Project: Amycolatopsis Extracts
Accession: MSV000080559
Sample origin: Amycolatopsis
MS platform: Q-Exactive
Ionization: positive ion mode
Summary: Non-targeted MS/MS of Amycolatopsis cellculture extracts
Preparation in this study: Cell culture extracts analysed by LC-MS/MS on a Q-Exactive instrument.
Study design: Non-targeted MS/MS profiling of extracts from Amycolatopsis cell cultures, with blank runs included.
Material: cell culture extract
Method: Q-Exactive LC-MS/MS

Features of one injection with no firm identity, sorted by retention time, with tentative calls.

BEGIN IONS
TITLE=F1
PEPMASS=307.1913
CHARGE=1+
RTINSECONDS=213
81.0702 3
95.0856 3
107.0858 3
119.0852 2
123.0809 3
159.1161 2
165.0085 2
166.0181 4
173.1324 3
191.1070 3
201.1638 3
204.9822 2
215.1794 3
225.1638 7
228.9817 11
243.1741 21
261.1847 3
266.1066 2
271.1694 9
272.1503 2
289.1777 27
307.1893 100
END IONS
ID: Likely formula C18H26O4 ([M+H]+, ion C18H27O4+). (p = 0.79).
Annotated peaks: 307.1893 = C18H27O4+ precursor | 271.1694 = C18H23O2+ (loss of 2 H2O) | 261.1847 = C17H25O2+ (loss of CH2O2) | 243.1741 = C17H23O+ (loss of CH2O2 + H2O) | 225.1638 = C17H21+ (loss of CH6O4) | 215.1794 = C16H23+ (loss of C2H4O4) | 201.1638 = C15H21+ | 191.1070 = C12H15O2+ | 173.1324 = C13H17+ | 159.1161 = C12H15+ | 123.0809 = C8H11O+ | 119.0852 = C9H11+ | 107.0858 = C8H11+ | 95.0856 = C7H11+ | 81.0702 = C6H9+
Structure candidates for C18H26O4 [M+H]+, most likely first: CC12CCCC1=C1OC(=O)C3C(O)C(O)CCC3(C)C1CC2, p=0.09 | Marrulactone, CC1CC2OC(=O)C3(C)CCCC(C)(C23)C12CCCC(=O)O2, p=0.06 | CC1(C(=O)O)CCCC2(C)C3CCC4CC3(CCC12)OC4=O, p=0.04 | CC12CCCC1=C1OC(=O)C3CC(O)C(O)CC3(C)C1CC2, p=0.03 | none of these, p=0.78

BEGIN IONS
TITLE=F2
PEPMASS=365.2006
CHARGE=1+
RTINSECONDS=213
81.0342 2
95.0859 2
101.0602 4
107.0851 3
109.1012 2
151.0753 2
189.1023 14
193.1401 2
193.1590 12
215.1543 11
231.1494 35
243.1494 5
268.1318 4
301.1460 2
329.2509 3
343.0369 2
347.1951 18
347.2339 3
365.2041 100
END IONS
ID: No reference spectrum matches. Formula: undetermined. Small ions: 109.1012 C8H13+, 107.0851 C8H11+, 101.0602 C5H9O2+, 95.0859 C7H11+, 81.0342 C5H5O+.

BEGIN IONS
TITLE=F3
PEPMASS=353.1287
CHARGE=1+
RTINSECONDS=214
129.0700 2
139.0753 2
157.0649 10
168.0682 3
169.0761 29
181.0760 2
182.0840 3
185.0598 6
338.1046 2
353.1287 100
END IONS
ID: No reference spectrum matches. Tentative formulas, best first: C23H17N2O2+ (score 0.44, explains 92%). Small ions: 129.0700 C10H9+.

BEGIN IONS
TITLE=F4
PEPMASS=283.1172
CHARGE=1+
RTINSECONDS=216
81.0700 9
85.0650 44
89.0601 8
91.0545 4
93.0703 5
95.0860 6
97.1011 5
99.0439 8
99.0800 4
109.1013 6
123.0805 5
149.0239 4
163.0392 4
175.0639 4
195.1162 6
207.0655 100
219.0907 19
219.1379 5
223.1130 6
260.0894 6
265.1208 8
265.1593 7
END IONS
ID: Tentative composition C14H19O6+. (p = 0.57).
Annotated peaks: 207.0655 = C11H11O4+ (loss of C3H8O2) | 163.0392 = C9H7O3+ | 149.0239 = C8H5O3+ | 123.0805 = C8H11O+ | 109.1013 = C8H13+ | 99.0800 = C6H11O+ | 99.0439 = C5H7O2+ | 97.1011 = C7H13+ | 95.0860 = C7H11+ | 93.0703 = C7H9+ | 89.0601 = C4H9O2+ | 85.0650 = C5H9O+ | 81.0700 = C6H9+

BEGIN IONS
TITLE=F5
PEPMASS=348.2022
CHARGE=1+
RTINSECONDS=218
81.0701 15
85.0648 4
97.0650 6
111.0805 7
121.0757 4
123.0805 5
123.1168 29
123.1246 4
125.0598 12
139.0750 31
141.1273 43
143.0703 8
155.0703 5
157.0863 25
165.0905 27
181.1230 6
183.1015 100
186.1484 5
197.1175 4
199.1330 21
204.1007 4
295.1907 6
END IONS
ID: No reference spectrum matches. Tentative formulas, best first: C16H30NO7+ (score 0.65, explains 94%). Top candidate: [M+NH4]+ of C16H26O7. If C16H30NO7+: fragments: 199.1330 C11H19O3+, 186.1484 C10H20NO2+, 183.1015 C10H15O3+, 181.1230 C11H17O2+, 165.0905 C10H13O2+, 157.0863 C8H13O3+, 155.0703 C8H11O3+, 143.0703 C7H11O3+, 141.1273 C9H17O+, 139.0750 C8H11O2+, 125.0598 C7H9O2+, 123.1168 C9H15+, 123.0805 C8H11O+, 111.0805 C7H11O+, 97.0650 C6H9O+, 85.0648 C5H9O+, 81.0701 C6H9+.

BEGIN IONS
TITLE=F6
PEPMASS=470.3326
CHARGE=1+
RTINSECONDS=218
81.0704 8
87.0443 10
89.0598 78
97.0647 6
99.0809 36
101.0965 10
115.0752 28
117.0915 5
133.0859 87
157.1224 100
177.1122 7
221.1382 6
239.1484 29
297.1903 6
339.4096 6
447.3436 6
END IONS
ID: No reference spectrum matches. Tentative formulas, best first: C22H48NO9+ (score 0.58, explains 93%). Top candidate: [M+NH4]+ of C22H44O9. If C22H48NO9+: main product ions: 297.1903 C13H29O7+, 239.1484 C10H23O6+, 221.1382 C10H21O5+, 177.1122 C8H17O4+, 157.1224 C9H17O2+, 133.0859 C6H13O3+, 117.0915 C6H13O2+, 115.0752 C6H11O2+, 101.0965 C6H13O+, 99.0809 C6H11O+, 97.0647 C6H9O+, 89.0598 C4H9O2+, 87.0443 C4H7O2+, 81.0704 C6H9+.

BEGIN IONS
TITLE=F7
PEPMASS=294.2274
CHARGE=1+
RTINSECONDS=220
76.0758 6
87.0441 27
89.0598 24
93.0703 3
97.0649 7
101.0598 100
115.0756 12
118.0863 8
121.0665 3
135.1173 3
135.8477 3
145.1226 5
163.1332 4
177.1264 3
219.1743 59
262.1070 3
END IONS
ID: Likely formula C14H28O5 ([M+NH4]+, ion C14H32NO5+). A better scan would help confirm this. (p = 0.90).
Annotated peaks: 145.1226 = C8H17O2+ | 115.0756 = C6H11O2+ | 101.0598 = C5H9O2+ | 97.0649 = C6H9O+ | 89.0598 = C4H9O2+ | 87.0441 = C4H7O2+
Structure candidates for C14H28O5 [M+NH4]+, most likely first: 1-[2-[2-[2-(2-ethenoxyethoxy)ethoxy]ethoxy]ethoxy]butane, C=COCCOCCOCCOCCOCCCC, p=0.44 | none of these, p=0.56

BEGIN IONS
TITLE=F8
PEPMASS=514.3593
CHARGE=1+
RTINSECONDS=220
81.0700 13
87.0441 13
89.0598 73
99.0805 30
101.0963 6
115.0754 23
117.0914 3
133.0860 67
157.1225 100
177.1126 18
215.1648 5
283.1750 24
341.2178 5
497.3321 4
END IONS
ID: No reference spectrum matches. Tentative formulas, best first: C24H52NO10+ (score 0.57, explains 94%). Top candidate: [M+NH4]+ of C24H48O10. If C24H52NO10+: assigned ions: 497.3321 C24H49O10+, 341.2178 C15H33O8+, 283.1750 C12H27O7+, 215.1648 C12H23O3+, 177.1126 C8H17O4+, 157.1225 C9H17O2+, 133.0860 C6H13O3+, 115.0754 C6H11O2+, 101.0963 C6H13O+, 99.0805 C6H11O+, 89.0598 C4H9O2+, 87.0441 C4H7O2+, 81.0700 C6H9+.

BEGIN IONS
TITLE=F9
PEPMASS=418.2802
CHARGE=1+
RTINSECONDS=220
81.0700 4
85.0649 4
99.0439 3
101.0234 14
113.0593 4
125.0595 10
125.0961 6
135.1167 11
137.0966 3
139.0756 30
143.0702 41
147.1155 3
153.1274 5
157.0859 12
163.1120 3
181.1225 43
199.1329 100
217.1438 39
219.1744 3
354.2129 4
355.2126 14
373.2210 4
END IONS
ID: [M+NH4]+ of C21H36O7; best candidate, uncertain: Bonactin, CCC(O)CC1CCC(C(C)C(=O)OC(C)CC2CCC(C(C)C(=O)O)O2)O1. (p = 0.52).
Annotated peaks: 373.2210 = C19H33O7+ (loss of C2H7N) | 355.2126 = C19H31O6+ (loss of C2H9NO) | 217.1438 = C11H21O4+ | 199.1329 = C11H19O3+ | 181.1225 = C11H17O2+ | 157.0859 = C8H13O3+ | 153.1274 = C10H17O+ | 143.0702 = C7H11O3+ | 139.0756 = C8H11O2+ | 135.1167 = C10H15+ | 125.0961 = C8H13O+ | 125.0595 = C7H9O2+ | 113.0593 = C6H9O2+ | 101.0234 = C4H5O3+ | 85.0649 = C5H9O+
Structure candidates for C21H36O7 [M+NH4]+, most likely first: Bonactin, CCC(O)CC1CCC(C(C)C(=O)OC(C)CC2CCC(C(C)C(=O)O)O2)O1, p=0.52 | Feigrisolide C, CCC(O)CC1CCC(O)C(C)C(=O)OC(C)CC2CCC(O2)C(C)C(=O)O1, p=0.15 | homononactyl nonactate, CCC(CC1CCC(C(C)C(=O)O)O1)OC(=O)C(C)C1CCC(CC(C)O)O1, p=0.08 | none of these, p=0.25

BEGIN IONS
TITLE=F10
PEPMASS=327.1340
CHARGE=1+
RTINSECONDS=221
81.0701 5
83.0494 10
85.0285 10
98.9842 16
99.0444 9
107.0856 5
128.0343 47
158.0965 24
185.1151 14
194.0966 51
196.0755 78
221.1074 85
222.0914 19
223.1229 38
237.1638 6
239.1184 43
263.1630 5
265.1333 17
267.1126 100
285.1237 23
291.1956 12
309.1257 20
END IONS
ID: Likely formula C18H18N2O4 ([M+H]+, ion C18H19N2O4+). (p = 0.82).
Annotated peaks: 309.1257 = C18H17N2O3+ (loss of H2O) | 285.1237 = C16H17N2O3+ (loss of C2H2O) | 267.1126 = C16H15N2O2+ (loss of C2H4O2) | 265.1333 = C17H17N2O+ (loss of CH2O3) | 239.1184 = C15H15N2O+ (loss of C3H4O3) | 223.1229 = C15H15N2+ | 222.0914 = C15H12NO+ | 221.1074 = C15H13N2+ | 196.0755 = C13H10NO+ | 194.0966 = C14H12N+ | 158.0965 = C11H12N+ | 128.0343 = C5H6NO3+ | 107.0856 = C8H11+ | 99.0444 = C5H7O2+ | 85.0285 = C4H5O2+ | 83.0494 = C5H7O+ | 81.0701 = C6H9+

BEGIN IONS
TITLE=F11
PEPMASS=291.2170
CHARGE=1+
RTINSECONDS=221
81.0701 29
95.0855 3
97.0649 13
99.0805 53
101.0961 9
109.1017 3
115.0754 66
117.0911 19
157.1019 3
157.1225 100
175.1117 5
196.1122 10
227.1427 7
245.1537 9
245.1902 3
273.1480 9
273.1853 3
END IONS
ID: Likely formula C15H30O5 ([M+H]+, ion C15H31O5+). (p = 0.82).
Annotated peaks: 175.1117 = C12H15O+ | 157.1225 = C9H17O2+ | 117.0911 = C6H13O2+ | 115.0754 = C6H11O2+ | 101.0961 = C6H13O+ | 99.0805 = C6H11O+ | 97.0649 = C6H9O+ | 81.0701 = C6H9+

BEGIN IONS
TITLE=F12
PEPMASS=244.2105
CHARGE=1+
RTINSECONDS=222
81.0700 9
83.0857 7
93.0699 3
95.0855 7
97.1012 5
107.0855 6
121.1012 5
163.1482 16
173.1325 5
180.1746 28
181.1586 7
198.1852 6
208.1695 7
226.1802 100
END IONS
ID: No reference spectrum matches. Formula: undetermined. Small ions: 97.1012 C7H13+, 83.0857 C6H11+.

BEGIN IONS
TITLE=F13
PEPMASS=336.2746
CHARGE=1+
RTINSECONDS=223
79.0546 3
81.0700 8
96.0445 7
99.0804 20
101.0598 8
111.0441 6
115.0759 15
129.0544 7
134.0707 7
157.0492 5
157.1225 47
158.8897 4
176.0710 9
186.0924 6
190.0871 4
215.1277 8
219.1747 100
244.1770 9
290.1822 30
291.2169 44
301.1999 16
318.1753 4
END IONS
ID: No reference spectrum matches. Tentative formulas, best first: C17H38NO5+ (score 0.31, explains 67%). Neutral losses: C2H7N to 291.2169. Small ions: 134.0707 C7H8N3+, 115.0759 C6H11O2+, 81.0700 C6H9+.

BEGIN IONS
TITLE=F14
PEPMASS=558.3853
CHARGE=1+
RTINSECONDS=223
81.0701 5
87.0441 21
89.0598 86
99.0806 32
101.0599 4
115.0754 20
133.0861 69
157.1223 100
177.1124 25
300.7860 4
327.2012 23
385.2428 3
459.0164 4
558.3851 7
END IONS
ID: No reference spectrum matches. Tentative formulas, best first: C26H56NO11+ (score 0.42, explains 94%). Small ions: 89.0598 C4H9O2+, 87.0441 C4H7O2+.

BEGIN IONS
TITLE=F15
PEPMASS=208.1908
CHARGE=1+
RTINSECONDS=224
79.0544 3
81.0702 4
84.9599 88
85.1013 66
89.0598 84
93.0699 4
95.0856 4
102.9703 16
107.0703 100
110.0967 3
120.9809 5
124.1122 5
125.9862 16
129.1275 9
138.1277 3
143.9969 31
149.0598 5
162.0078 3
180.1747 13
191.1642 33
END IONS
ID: [M+NH4]+ of C10H22O3; best candidate, uncertain: 2-[2-(Hexyloxy)ethoxy]ethanol, CCCCCCOCCOCCO. Class: Organooxygen compounds. (p = 0.67).
Annotated peaks: 191.1642 = C10H23O3+ (loss of NH3) | 129.1275 = C8H17O+ (loss of C2H9NO2) | 107.0703 = C4H11O3+ | 89.0598 = C4H9O2+ | 85.1013 = C6H13+ | 81.0702 = C6H9+
Structure candidates for C10H22O3 [M+NH4]+, most likely first: 2-[2-(Hexyloxy)ethoxy]ethanol, CCCCCCOCCOCCO, p=0.67 | 2-[2-(4-methylpentoxy)ethoxy]ethanol, CC(C)CCCOCCOCCO, p=0.04 | none of these, p=0.29

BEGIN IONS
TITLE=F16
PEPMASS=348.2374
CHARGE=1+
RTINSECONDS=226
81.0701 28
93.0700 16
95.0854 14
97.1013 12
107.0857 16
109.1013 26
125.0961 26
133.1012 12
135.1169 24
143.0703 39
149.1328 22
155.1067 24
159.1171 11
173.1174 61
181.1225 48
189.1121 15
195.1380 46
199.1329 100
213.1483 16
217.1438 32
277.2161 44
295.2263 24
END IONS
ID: Tentative composition C17H34NO6+. (p = 0.67).
Annotated peaks: 217.1438 = C11H21O4+ | 213.1483 = C12H21O3+ | 199.1329 = C11H19O3+ | 189.1121 = C9H17O4+ | 181.1225 = C11H17O2+ | 173.1174 = C9H17O3+ | 159.1171 = C12H15+ | 155.1067 = C9H15O2+ | 149.1328 = C11H17+ | 143.0703 = C7H11O3+ | 135.1169 = C10H15+ | 133.1012 = C10H13+ | 125.0961 = C8H13O+ | 109.1013 = C8H13+ | 107.0857 = C8H11+ | 97.1013 = C7H13+ | 95.0854 = C7H11+ | 93.0700 = C7H9+ | 81.0701 = C6H9+

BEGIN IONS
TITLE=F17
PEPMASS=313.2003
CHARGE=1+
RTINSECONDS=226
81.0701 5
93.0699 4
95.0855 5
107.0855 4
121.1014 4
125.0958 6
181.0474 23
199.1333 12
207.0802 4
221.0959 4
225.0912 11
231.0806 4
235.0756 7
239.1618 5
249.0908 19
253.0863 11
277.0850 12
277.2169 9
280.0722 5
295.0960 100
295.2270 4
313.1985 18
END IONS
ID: Tentative composition C17H29O5+. This ion alone may not settle the call. Some main peaks are unassigned, so the spectrum may be mixed.

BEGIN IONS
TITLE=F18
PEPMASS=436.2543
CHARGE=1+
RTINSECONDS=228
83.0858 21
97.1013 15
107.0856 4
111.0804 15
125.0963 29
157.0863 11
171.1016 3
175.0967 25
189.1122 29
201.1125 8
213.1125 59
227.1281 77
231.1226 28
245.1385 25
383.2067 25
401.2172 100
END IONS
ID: Tentative composition C20H38NO9+.
Annotated peaks: 401.2172 = C20H33O8+ (loss of H2O + NH3) | 383.2067 = C20H31O7+ (loss of 2 H2O + NH3) | 245.1385 = C12H21O5+ | 231.1226 = C11H19O5+ | 227.1281 = C12H19O4+ | 213.1125 = C11H17O4+ | 201.1125 = C10H17O4+ | 189.1122 = C9H17O4+ | 175.0967 = C8H15O4+ | 157.0863 = C8H13O3+ | 125.0963 = C8H13O+ | 111.0804 = C7H11O+ | 97.1013 = C7H13+ | 83.0858 = C6H11+

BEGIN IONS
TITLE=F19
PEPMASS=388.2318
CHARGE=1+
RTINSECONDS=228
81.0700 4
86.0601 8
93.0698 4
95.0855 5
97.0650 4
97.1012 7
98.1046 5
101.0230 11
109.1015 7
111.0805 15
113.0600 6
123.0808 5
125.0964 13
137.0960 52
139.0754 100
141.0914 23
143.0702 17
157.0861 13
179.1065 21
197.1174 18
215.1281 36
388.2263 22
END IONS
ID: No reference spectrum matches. Tentative formulas, best first: C19H34NO7+ (score 0.38, explains 97%). Small ions: 109.1015 C8H13+, 101.0230 C4H5O3+, 97.1012 C7H13+, 86.0601 C4H8NO+.

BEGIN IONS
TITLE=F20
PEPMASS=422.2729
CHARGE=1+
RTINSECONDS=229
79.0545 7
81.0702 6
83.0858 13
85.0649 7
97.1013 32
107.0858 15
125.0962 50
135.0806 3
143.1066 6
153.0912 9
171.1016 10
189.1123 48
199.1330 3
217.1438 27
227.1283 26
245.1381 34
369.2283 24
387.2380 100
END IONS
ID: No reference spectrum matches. Tentative formulas, best first: C20H40NO8+ (score 0.26, explains 100%). Small ions: 107.0858 C8H11+, 97.1013 C7H13+, 83.0858 C6H11+, 81.0702 C6H9+, 79.0545 C6H7+.

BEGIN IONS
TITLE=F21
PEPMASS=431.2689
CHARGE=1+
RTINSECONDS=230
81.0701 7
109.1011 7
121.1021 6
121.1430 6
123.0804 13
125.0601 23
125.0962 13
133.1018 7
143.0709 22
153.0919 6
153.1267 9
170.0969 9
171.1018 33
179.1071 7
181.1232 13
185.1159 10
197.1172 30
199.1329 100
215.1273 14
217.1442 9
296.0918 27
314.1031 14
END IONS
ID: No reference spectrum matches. Formula: undetermined. Small ions: 170.0969 C12H12N+, 143.0709 C7H11O3+, 133.1018 C10H13+, 125.0601 C7H9O2+, 121.1021 C9H13+, 109.1011 C8H13+, 81.0701 C6H9+.

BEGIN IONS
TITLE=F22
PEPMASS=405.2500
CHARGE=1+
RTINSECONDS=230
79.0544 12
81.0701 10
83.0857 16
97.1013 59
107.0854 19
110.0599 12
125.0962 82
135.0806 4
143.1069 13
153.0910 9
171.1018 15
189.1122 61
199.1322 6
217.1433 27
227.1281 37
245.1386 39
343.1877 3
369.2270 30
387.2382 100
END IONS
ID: Tentative composition C20H37O8+.
Annotated peaks: 387.2382 = C20H35O7+ (loss of H2O) | 369.2270 = C20H33O6+ (loss of 2 H2O) | 245.1386 = C12H21O5+ | 227.1281 = C12H19O4+ | 217.1433 = C11H21O4+ | 199.1322 = C11H19O3+ | 189.1122 = C9H17O4+ | 171.1018 = C9H15O3+ | 153.0910 = C9H13O2+ | 143.1069 = C8H15O2+ | 125.0962 = C8H13O+ | 107.0854 = C8H11+ | 97.1013 = C7H13+ | 83.0857 = C6H11+ | 81.0701 = C6H9+ | 79.0544 = C6H7+
